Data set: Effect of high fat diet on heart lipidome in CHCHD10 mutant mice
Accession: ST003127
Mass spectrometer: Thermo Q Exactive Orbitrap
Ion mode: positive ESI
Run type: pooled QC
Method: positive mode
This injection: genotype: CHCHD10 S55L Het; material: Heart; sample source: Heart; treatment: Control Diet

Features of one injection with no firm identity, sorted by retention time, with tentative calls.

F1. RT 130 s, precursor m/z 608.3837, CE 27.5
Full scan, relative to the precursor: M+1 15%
87.044/99 C4H7O2+
89.060/999 C4H9O2+
97.028/131 C5H5O2+
133.086/715 C6H13O3+
138.055/457
144.065/146
168.066/304 C8H10NO3+
179.049/89 C13H7O+
184.074/133
185.959/101
186.076/487 C8H12NO4+
201.933/108
204.086/454 C8H14NO5+
422.346/86 C22H48NO6+
Annotation: Tentative composition C26H58NO14+. Estimated probability 0.71.

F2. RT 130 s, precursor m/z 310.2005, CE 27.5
60.081/69 C3H10N+
70.065/125 C4H8N+
78.017/118
85.028/999 C4H5O2+
121.101/121 C9H13+
126.055/77 C6H8NO2+
136.062/69
149.096/85 C10H13O+
157.049/87 C7H9O4+
164.017/133
181.043/92
213.123/358
251.127/106 C14H19O4+ (loss of C3H9N)
310.203/365 precursor
Annotation: A weak lead: CAR 10:3, C17H27NO4, [M+H]+. Estimated probability 0.58. The spectrum may be mixed.

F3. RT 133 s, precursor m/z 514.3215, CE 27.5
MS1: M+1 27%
89.060/130 C4H9O2+
133.086/70 C6H13O3+
201.934/60
203.932/48
215.128/999 C11H19O4+
259.153/160 C13H23O5+
303.180/131
347.206/51
Annotation: Likely formula C23H44O11 ([M+NH4]+, ion C23H48NO11+). Estimated probability 0.88.
Structure candidates for C23H44O11 [M+NH4]+, most likely first: O=C(O)CCCCCCCC(=O)OCCOCCOCCOCCOCCOCCOCCO (in silico), p=0.15; O=C(CCCCCCCC(=O)OCCOCCOCCOCCO)OCCOCCOCCO (in silico), p=0.07; none of these, p=0.78
